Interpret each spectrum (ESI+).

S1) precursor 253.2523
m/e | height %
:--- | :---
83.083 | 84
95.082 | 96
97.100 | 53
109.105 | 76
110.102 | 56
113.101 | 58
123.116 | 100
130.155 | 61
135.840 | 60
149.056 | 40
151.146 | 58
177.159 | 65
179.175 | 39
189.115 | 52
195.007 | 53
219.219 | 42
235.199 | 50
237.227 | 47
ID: Best ion formula, uncertain: C17H33O+. Some main peaks are unassigned, so the spectrum may be mixed. It comes off at 477 s.

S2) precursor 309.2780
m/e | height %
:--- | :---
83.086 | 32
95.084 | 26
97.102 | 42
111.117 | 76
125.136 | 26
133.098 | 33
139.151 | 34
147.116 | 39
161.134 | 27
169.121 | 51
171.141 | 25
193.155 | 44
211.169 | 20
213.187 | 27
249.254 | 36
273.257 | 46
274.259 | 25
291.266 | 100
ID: Composition C20H37O2+; not identified further. This scan alone may not settle the call. Some main peaks are unassigned, so the spectrum may be mixed. It comes off at 479 s.

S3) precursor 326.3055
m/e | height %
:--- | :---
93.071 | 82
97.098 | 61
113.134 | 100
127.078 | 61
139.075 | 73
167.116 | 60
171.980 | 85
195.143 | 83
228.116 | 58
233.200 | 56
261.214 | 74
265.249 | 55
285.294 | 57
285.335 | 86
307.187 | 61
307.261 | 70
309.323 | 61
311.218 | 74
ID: Composition C20H40NO2+; not identified further. Some main peaks are unassigned, so the spectrum may be mixed. It comes off at 482 s.

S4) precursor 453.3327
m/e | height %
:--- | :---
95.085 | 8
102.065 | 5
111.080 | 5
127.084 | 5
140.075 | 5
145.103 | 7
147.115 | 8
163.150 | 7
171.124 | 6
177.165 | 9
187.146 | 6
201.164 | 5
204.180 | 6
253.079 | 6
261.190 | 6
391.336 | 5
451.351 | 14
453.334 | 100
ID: Best ion formula, uncertain: C28H46NaO3+. This ion alone may not settle the call. It comes off at 485 s.

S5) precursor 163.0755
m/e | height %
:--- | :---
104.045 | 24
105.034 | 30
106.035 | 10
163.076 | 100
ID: Best ion formula, uncertain: C10H11O2+. Possibly formed in the source. It comes off at 486 s.

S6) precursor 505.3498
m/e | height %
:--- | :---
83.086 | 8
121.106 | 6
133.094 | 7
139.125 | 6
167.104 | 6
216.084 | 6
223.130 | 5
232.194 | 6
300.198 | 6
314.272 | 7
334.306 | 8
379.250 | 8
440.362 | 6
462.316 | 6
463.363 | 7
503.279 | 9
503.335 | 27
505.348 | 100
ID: Low-mass fragments fit 83.086 C6H11+. Formula: undetermined. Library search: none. It comes off at 494 s.

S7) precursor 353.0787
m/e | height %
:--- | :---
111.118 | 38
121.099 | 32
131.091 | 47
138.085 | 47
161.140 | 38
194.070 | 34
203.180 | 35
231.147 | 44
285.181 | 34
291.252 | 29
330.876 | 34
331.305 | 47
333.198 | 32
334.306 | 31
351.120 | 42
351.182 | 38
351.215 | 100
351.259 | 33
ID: Formula: undetermined. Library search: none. It comes off at 496 s.

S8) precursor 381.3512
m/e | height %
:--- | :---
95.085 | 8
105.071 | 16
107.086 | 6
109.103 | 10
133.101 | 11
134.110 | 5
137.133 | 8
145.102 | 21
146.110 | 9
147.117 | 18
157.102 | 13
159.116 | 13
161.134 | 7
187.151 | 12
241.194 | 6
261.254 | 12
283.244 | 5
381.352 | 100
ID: Best ion formula, uncertain: C28H45+. This scan alone may not settle the call. It comes off at 498 s.

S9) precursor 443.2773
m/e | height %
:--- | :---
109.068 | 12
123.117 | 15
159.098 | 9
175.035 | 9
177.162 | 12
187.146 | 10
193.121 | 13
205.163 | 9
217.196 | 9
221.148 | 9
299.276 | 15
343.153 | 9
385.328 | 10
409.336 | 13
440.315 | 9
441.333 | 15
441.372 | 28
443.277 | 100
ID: Best ion formula, uncertain: C25H40NaO5+. This ion alone may not settle the call. It comes off at 498 s.

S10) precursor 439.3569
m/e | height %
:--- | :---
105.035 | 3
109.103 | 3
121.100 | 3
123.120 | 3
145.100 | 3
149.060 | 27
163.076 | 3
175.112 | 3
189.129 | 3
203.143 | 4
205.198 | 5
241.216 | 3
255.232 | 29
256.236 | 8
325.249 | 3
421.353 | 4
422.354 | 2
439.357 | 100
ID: Best ion formula, uncertain: C30H47O2+. This scan alone may not settle the call. It comes off at 500 s.
Annotated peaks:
  145.100 C11H13+
  149.060 C9H9O2+
  175.112 C12H15O+
  203.143 C14H19O+
  241.216 C15H29O2+
  255.232 C16H31O2+
  439.357 C30H47O2+ precursor

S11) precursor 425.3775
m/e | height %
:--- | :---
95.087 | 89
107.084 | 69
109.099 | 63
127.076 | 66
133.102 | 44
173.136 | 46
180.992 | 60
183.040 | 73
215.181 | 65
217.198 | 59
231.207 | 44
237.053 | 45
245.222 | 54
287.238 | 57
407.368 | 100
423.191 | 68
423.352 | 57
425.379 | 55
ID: Best ion formula, uncertain: C30H49O+. Some main peaks are unassigned, so the spectrum may be mixed. It comes off at 503 s.

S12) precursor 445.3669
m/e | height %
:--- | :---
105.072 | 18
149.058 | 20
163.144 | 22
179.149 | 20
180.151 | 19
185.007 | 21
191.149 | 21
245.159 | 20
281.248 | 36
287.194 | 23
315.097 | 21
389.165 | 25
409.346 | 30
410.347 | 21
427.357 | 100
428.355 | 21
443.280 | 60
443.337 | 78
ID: Best ion formula, uncertain: C29H49O3+. It comes off at 506 s.

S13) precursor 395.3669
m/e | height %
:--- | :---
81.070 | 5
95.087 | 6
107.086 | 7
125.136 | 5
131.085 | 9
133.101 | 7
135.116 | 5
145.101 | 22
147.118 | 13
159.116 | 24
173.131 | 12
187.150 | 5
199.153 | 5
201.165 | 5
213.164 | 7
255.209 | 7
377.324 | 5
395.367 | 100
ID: Best ion formula, uncertain: C29H47+. This scan alone may not settle the call. It comes off at 512 s.

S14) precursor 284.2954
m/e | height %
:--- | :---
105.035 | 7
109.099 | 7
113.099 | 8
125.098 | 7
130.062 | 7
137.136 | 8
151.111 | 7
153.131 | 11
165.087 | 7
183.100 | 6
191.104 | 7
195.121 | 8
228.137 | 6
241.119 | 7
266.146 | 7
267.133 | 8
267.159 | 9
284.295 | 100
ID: Best ion formula, uncertain: C18H38NO+. It comes off at 512 s.

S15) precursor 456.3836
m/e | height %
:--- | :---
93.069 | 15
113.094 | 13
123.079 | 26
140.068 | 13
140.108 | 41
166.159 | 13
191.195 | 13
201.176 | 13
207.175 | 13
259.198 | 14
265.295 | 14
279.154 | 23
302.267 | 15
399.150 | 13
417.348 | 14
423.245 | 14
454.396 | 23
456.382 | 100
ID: Low-mass fragments fit 166.159 C11H20N+, 140.108 C8H14NO+. Formula: undetermined. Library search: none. It comes off at 521 s.

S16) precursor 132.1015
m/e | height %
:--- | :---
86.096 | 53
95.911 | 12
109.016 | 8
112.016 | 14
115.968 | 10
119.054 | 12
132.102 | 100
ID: Best ion formula, uncertain: C6H14NO2+. It comes off at 526 s.

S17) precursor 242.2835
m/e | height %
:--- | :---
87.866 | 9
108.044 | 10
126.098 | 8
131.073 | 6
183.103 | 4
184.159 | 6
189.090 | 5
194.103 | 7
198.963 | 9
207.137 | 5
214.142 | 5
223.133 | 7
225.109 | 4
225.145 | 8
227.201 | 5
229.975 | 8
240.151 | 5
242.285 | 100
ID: Best ion formula, uncertain: C16H36N+. This scan alone may not settle the call. It comes off at 526 s.

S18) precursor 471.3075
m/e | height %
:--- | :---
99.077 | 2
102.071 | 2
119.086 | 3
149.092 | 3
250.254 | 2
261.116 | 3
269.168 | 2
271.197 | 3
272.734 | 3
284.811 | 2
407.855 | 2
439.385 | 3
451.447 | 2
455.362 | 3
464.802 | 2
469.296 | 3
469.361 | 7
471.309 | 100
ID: Low-mass fragments fit 119.086 C9H11+. Formula: undetermined. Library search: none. It comes off at 527 s.

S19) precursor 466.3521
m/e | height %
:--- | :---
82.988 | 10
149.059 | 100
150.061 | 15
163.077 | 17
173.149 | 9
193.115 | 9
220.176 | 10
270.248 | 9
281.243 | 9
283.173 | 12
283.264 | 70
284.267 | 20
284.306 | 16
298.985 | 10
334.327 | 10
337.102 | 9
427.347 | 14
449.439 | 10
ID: Best ion formula, uncertain: C27H48NO5+. It comes off at 530 s.
Annotated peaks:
  149.059 C9H9O2+
  283.264 C18H35O2+

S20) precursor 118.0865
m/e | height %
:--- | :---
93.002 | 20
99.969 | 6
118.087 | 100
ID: Best ion formula, uncertain: C5H12NO2+. This scan alone may not settle the call. It comes off at 547 s.

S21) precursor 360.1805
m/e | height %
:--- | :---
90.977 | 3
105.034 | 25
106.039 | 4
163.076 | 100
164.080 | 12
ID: Likely Di(propylene glycol) dibenzoate, CC(COCC(C)OC(=O)c1ccccc1)OC(=O)c1ccccc1 or a close isomer (C20H22O5, [M+NH4]+). Likely class: Benzene and substituted derivatives. This scan alone may not settle the call. It comes off at 580 s.
Annotated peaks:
  105.034 C7H5O+
  163.076 C10H11O2+
Candidates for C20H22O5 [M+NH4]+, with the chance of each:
  Di(propylene glycol) dibenzoate, CC(COCC(C)OC(=O)c1ccccc1)OC(=O)c1ccccc1: 41%
  2-(2-benzoyloxypropoxy)propyl benzoate, CC(COC(=O)c1ccccc1)OCC(C)OC(=O)c1ccccc1: 15%
  2-(1-benzoyloxypropan-2-yloxy)propyl benzoate, CC(COC(=O)c1ccccc1)OC(C)COC(=O)c1ccccc1: 7%
  3-(3-benzoyloxypropoxy)propyl benzoate, O=C(OCCCOCCCOC(=O)c1ccccc1)c1ccccc1: 5%
  something else: 32%

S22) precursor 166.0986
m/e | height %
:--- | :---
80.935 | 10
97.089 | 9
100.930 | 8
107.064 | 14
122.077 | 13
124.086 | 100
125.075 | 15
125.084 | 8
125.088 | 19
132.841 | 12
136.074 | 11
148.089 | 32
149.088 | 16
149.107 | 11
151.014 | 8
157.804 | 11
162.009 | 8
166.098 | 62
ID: Best ion formula, uncertain: C8H12N3O+. This scan alone may not settle the call. It comes off at 598 s.

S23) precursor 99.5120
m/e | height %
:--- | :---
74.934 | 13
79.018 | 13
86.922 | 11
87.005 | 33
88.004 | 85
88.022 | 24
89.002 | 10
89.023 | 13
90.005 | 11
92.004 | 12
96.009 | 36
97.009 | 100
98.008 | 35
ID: Formula: undetermined. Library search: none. It comes off at 599 s.

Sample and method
Source: Homo sapiens
Mass spectrometer: maXis
Study design: Skin and surface swab metabolomics of surfers sampled, covering body sites and the surfboard. The design compares body site and surfboard across volunteers.
Preparation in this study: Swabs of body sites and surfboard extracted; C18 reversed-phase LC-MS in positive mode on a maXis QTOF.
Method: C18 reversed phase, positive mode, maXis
Material: skin swab: Nose
Dataset: Surferbiome Ireland
